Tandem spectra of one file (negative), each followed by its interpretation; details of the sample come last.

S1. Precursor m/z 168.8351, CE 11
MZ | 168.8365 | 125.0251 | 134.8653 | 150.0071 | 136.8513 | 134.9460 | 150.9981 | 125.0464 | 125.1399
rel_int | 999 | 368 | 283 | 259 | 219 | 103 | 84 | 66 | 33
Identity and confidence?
Reads as inorganic or metal-containing ion. This scan alone may not settle the call. It comes off at 583 s.

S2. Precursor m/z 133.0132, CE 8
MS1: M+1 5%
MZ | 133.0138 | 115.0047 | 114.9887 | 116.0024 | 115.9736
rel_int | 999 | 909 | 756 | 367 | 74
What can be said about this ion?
Ion formula C4H5O5-; adduct and structure open. This scan alone may not settle the call. It comes off at 563 s.

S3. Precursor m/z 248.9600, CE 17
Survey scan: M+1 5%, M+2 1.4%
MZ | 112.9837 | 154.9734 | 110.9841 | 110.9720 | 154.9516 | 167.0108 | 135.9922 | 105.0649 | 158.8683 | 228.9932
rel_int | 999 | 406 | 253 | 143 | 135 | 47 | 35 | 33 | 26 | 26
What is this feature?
Reads as inorganic or metal-containing ion. It comes off at 570 s.

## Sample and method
Source: Homo sapiens
Mass spectrometer: Agilent 6550 QTOF
Run details: method: HILIC negative mode; clinical group: unexplained infertility; material: follicular fluid; sample source: Follicular fluid; fertility status: UI
Title: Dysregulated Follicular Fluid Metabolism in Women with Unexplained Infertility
